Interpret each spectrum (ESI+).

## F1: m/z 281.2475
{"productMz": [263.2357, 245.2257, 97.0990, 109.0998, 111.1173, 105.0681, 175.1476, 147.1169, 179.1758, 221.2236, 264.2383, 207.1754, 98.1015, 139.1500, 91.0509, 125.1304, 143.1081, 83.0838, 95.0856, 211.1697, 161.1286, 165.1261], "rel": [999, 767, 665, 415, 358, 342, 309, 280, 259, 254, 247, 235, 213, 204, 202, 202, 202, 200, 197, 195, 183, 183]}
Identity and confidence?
Tentatively the lipid FA 18:2 (C18H32O2, [M+H]+). Elutes at 6.2 min.

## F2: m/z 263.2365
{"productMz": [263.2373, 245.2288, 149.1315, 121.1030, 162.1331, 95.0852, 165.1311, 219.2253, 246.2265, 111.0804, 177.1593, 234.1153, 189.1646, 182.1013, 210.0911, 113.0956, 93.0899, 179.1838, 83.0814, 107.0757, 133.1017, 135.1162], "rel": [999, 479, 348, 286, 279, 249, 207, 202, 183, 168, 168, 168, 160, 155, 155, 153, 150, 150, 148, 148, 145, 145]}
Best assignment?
The ion is C18H31O+. Much of the strong signal is not assigned to this ion. Elutes at 6.2 min.

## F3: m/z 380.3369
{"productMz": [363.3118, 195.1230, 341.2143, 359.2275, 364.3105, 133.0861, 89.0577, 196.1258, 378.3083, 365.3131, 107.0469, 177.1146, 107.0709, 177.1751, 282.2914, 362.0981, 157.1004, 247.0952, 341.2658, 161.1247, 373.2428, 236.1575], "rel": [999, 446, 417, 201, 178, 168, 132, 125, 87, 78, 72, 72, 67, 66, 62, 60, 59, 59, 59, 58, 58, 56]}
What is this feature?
Ion formula probably C20H46NO5+. Elutes at 6.5 min.

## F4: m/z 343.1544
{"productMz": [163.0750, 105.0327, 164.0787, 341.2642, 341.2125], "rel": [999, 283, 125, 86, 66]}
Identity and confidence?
Tentatively Di(propylene glycol) dibenzoate, CC(COCC(C)OC(=O)c1ccccc1)OC(=O)c1ccccc1 (C20H22O5, [M+H]+). This scan alone may not settle the call. Confidence 0.65. Elutes at 6.6 min.
Chance of each structure for C20H22O5 [M+H]+: Di(propylene glycol) dibenzoate, CC(COCC(C)OC(=O)c1ccccc1)OC(=O)c1ccccc1, p=0.65; 3-(3-benzoyloxypropoxy)propyl benzoate, O=C(OCCCOCCCOC(=O)c1ccccc1)c1ccccc1, p=0.05; 2-(2-benzoyloxypropoxy)propyl benzoate, CC(COC(=O)c1ccccc1)OCC(C)OC(=O)c1ccccc1, p=0.04; not listed, p=0.26
Annotated peaks: m/z 163.0750 C10H11O2+; m/z 105.0327 C7H5O+

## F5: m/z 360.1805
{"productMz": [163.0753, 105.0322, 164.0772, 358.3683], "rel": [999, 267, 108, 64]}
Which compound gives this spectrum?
[M+NH4]+ of C20H22O5; probably Di(propylene glycol) dibenzoate, CC(COCC(C)OC(=O)c1ccccc1)OC(=O)c1ccccc1 or a near isomer. Class: Benzene and substituted derivatives. This scan alone may not settle the call. Confidence 0.79. Elutes at 6.6 min.
Chance of each structure for C20H22O5 [M+NH4]+: Di(propylene glycol) dibenzoate, CC(COCC(C)OC(=O)c1ccccc1)OC(=O)c1ccccc1, p=0.46; 2-(2-benzoyloxypropoxy)propyl benzoate, CC(COC(=O)c1ccccc1)OCC(C)OC(=O)c1ccccc1, p=0.19; 2-(1-benzoyloxypropan-2-yloxy)propyl benzoate, CC(COC(=O)c1ccccc1)OC(C)COC(=O)c1ccccc1, p=0.09; 3-(3-benzoyloxypropoxy)propyl benzoate, O=C(OCCCOCCCOC(=O)c1ccccc1)c1ccccc1, p=0.08; not listed, p=0.18
Annotated peaks: m/z 163.0753 C10H11O2+; m/z 105.0322 C7H5O+

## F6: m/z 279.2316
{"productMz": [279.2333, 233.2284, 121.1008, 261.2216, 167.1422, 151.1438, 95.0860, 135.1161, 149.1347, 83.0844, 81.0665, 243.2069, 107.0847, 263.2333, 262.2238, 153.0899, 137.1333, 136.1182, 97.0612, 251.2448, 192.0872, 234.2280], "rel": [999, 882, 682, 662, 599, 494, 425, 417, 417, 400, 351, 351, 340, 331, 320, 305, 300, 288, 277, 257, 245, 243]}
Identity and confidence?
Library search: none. Formula: undetermined. Low-mass fragments fit 135.1161 C10H15+, 121.1008 C9H13+, 107.0847 C8H11+, 95.0860 C7H11+, 83.0844 C6H11+. Elutes at 6.6 min.

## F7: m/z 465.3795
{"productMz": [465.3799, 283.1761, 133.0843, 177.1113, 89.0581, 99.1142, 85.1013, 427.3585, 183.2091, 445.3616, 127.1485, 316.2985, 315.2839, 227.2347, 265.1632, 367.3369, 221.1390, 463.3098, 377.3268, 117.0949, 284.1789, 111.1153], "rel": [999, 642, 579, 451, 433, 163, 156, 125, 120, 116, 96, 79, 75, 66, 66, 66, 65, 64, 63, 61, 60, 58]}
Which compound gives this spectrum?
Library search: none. Formula: undetermined. Low-mass fragments fit 127.1485 C9H19+, 85.1013 C6H13+. Elutes at 6.7 min.

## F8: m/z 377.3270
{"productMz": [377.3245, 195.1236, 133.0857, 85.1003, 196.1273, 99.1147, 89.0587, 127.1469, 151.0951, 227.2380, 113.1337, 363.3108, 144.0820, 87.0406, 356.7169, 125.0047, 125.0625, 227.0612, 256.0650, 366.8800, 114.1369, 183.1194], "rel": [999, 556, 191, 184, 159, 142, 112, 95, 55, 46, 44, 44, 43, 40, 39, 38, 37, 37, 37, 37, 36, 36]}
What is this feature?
C21H45O5+; most likely C21H44O5 as [M+H]+. No structure assigned. Elutes at 6.7 min.

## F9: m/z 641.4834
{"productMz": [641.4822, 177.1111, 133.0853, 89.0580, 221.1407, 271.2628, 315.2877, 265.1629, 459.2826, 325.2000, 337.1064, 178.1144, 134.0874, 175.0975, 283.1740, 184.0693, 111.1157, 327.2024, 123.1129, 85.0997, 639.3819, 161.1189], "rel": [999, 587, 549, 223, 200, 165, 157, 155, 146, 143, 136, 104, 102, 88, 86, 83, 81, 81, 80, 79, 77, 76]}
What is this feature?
C33H69O11+; most likely C33H68O11 as [M+H]+. No structure assigned. Class: Organooxygen compounds. Confidence 0.87. Elutes at 6.8 min.
Chance of each structure for C33H68O11 [M+H]+: C13-Alcohol-10-ethoxylate, CCCCCCCCCCCCCOCCOCCOCCOCCOCCOCCOCCOCCOCCOCCO, p=0.30; not listed, p=0.70
Annotated peaks: m/z 641.4822 C33H69O11+ (precursor); m/z 325.2000 C18H29O5+; m/z 315.2877 C19H39O3+; m/z 283.1740 C12H27O7+; m/z 271.2628 C17H35O2+; m/z 265.1629 C12H25O6+; m/z 177.1111 C8H17O4+; m/z 133.0853 C6H13O3+; m/z 111.1157 C8H15+

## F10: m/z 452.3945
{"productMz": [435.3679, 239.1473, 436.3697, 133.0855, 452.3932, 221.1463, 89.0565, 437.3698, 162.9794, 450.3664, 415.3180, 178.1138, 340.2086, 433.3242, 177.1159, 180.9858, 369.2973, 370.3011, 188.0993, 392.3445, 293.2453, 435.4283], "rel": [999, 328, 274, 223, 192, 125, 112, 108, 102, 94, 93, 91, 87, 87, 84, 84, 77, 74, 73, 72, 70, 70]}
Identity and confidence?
C24H54NO6+; most likely C24H50O6 as [M+NH4]+. No structure assigned. This scan alone may not settle the call. Confidence 0.70. Elutes at 7.1 min.
Chance of each structure for C24H50O6 [M+NH4]+: CCCCCCCCCCCCCCOCCOCCOCCOCCOCCO, p=0.27; not listed, p=0.73
Annotated peaks: m/z 452.3932 C24H54NO6+ (precursor); m/z 435.3679 C24H51O6+ (loss of NH3); m/z 239.1473 C10H23O6+

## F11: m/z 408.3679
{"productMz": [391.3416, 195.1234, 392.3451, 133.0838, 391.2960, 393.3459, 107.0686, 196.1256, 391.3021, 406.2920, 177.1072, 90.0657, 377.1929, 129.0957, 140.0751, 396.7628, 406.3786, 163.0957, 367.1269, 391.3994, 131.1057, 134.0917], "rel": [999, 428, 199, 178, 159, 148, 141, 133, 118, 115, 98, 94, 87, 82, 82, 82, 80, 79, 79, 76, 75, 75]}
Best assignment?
Ion formula probably C22H50NO5+. This scan alone may not settle the call. Elutes at 7.1 min.

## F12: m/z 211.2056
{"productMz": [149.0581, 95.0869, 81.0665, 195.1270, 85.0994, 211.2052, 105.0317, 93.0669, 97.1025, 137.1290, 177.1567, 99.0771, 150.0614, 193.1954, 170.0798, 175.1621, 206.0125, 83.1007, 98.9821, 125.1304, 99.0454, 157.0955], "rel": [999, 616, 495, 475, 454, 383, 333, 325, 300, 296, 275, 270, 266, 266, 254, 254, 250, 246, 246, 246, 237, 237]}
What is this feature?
Ion formula probably C14H27O+. Much of the strong signal is not assigned to this ion. Elutes at 7.1 min.

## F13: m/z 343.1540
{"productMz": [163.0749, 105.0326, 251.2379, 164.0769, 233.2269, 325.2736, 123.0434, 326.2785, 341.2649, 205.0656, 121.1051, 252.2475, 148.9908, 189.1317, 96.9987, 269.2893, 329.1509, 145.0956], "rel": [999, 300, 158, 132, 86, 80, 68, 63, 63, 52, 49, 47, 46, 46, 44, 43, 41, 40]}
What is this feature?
Tentatively Di(propylene glycol) dibenzoate, CC(COCC(C)OC(=O)c1ccccc1)OC(=O)c1ccccc1 (C20H22O5, [M+H]+). Class: Benzene and substituted derivatives. Confidence 0.54. Elutes at 7.1 min.
Chance of each structure for C20H22O5 [M+H]+: Di(propylene glycol) dibenzoate, CC(COCC(C)OC(=O)c1ccccc1)OC(=O)c1ccccc1, p=0.54; 2-(2-benzoyloxypropoxy)propyl benzoate, CC(COC(=O)c1ccccc1)OCC(C)OC(=O)c1ccccc1, p=0.10; 3-(3-benzoyloxypropoxy)propyl benzoate, O=C(OCCCOCCCOC(=O)c1ccccc1)c1ccccc1, p=0.07; not listed, p=0.29
Annotated peaks: m/z 163.0749 C10H11O2+; m/z 123.0434 C7H7O2+; m/z 105.0326 C7H5O+

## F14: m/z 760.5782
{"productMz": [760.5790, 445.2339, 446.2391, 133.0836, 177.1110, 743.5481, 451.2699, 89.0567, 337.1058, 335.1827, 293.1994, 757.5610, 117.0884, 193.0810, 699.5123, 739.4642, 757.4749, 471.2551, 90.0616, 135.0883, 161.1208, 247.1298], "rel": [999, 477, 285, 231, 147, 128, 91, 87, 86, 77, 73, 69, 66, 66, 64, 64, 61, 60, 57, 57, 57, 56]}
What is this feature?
Ion formula probably C38H82NO13+. The call may need more than this one scan. Elutes at 7.1 min.

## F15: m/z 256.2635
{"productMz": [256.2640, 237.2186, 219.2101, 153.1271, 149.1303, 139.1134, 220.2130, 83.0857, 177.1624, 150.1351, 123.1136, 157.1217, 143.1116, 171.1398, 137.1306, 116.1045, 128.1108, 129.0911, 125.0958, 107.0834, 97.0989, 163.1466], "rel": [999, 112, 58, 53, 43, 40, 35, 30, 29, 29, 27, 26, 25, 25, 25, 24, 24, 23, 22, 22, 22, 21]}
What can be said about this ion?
Ion formula probably C16H34NO+. Elutes at 7.2 min.

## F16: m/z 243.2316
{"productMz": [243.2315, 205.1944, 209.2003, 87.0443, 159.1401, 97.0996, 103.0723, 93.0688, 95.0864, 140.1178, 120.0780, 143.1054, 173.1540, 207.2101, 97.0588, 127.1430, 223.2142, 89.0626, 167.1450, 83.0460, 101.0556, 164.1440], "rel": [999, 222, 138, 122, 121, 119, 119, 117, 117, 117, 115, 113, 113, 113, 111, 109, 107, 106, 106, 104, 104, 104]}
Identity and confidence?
Ion formula probably C15H31O2+. Elutes at 7.3 min.

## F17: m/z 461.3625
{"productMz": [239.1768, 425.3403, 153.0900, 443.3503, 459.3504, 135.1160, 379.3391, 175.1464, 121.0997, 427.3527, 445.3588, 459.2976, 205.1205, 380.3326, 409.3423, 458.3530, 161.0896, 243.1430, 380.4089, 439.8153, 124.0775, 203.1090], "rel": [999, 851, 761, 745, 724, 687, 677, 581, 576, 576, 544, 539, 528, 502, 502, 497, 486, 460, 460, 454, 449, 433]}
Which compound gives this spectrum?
The ion is C29H49O4+. Much of the strong signal is not assigned to this ion. Elutes at 7.3 min.

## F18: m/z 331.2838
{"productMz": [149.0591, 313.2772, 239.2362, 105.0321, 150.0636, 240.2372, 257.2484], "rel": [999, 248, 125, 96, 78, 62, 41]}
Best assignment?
Ion formula probably C19H39O4+. Another ion of the same compound would help confirm this. Elutes at 7.4 min.

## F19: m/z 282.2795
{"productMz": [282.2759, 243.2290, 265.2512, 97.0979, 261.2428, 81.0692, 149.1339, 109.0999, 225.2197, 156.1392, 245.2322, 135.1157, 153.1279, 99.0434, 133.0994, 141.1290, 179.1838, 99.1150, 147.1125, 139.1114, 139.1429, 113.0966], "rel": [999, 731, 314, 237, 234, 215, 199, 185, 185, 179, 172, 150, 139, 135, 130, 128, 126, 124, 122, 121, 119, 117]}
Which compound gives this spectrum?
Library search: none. Formula: undetermined. Mass differences fit NH3 to 265.2512. Low-mass fragments fit 139.1114 C9H15O+, 113.0966 C7H13O+, 109.0999 C8H13+, 81.0692 C6H9+. Elutes at 7.4 min.

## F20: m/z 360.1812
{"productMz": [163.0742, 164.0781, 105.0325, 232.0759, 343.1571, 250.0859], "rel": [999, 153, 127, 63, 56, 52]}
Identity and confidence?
[M+NH4]+ of C20H22O5; probably Di(propylene glycol) dibenzoate, CC(COCC(C)OC(=O)c1ccccc1)OC(=O)c1ccccc1 or a near isomer. Class: Benzene and substituted derivatives. Confidence 0.72. Elutes at 7.4 min.
Chance of each structure for C20H22O5 [M+NH4]+: Di(propylene glycol) dibenzoate, CC(COCC(C)OC(=O)c1ccccc1)OC(=O)c1ccccc1, p=0.23; 2-(2-benzoyloxypropoxy)propyl benzoate, CC(COC(=O)c1ccccc1)OCC(C)OC(=O)c1ccccc1, p=0.19; 2-(1-benzoyloxypropan-2-yloxy)propyl benzoate, CC(COC(=O)c1ccccc1)OC(C)COC(=O)c1ccccc1, p=0.09; 3-(3-benzoyloxypropoxy)propyl benzoate, O=C(OCCCOCCCOC(=O)c1ccccc1)c1ccccc1, p=0.06; not listed, p=0.43
Annotated peaks: m/z 163.0742 C10H11O2+; m/z 105.0325 C7H5O+

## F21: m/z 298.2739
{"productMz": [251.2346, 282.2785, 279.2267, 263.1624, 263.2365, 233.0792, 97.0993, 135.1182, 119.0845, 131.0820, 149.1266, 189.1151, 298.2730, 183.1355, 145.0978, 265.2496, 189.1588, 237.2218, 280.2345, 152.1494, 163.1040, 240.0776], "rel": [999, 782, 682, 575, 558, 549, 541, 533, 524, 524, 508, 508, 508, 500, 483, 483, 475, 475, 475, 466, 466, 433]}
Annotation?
The ion is C18H36NO2+. Much of the strong signal is not assigned to this ion. Elutes at 7.4 min.

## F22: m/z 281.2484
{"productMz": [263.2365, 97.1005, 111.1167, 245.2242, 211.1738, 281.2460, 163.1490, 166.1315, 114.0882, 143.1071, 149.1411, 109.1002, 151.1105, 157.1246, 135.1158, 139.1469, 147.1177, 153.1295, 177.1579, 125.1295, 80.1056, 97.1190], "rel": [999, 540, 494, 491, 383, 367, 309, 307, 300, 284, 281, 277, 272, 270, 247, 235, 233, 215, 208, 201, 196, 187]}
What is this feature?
The ion is C18H33O2+. Elutes at 7.4 min.

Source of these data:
Sample origin: Homo sapiens
MS platform: maXis
Preparation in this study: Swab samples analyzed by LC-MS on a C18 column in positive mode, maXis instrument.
Material: skin swab, nose
Method: C18 column, positive mode, maXis
Data set: Surferbiome London
Accession: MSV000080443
